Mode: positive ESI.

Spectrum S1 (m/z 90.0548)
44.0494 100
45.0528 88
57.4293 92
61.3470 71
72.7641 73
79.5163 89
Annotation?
Ion C3H8NO2+, likely [M+H]+ of C3H7NO2; structure open. Much of the strong signal is not assigned to this ion. It comes off at 0.1 min. Energy setting: 50.

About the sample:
Organism or sample type: Escherichia coli
Instrument: Thermo Orbitrap Exploris 240
Material: culture supernatant
Strain: clinical isolate
Treatment: untreated growth control
Time: 4 h
Dataset: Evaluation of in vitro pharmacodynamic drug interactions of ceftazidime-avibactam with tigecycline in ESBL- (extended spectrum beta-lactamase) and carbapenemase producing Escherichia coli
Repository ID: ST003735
